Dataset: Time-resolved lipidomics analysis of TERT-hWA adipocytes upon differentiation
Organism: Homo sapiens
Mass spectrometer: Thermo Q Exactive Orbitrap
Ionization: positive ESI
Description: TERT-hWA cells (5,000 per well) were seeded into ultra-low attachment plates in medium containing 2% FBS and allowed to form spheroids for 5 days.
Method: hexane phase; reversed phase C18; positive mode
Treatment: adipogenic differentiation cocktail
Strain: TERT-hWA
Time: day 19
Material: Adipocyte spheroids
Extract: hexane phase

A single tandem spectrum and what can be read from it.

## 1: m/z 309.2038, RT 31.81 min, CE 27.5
57.034	43	C3H5O+
57.071	49	C4H9+
59.050	955	C3H7O+
61.066	51	C3H9O+
62.983	301
71.086	36
75.045	47	C3H7O2+
80.949	78
83.086	82	C6H11+
89.060	75
97.008	135
101.060	56	C5H9O2+ from *COC(=O)C(C)C
101.097	257	C6H13O+
102.064	49
107.967	173
117.091	207	C6H13O2+
151.097	126	C6H15O4+
152.100	69
173.018	62
221.152	54	C12H22NaO2+ (loss of C4H8O2)
241.007	52
249.204	63
263.058	45
309.204	999	C16H30NaO4+ (precursor)
Call: [M+Na]+ of C16H30O4, probably 2,2,4-Trimethyl-1,3-pentadienol diisobutyrate, CC(C)C(=O)OCC(C)(C)C(OC(=O)C(C)C)C(C)C. Likely class: Carboxylic acids and derivatives. This ion alone may not settle the call. The spectrum may be mixed.
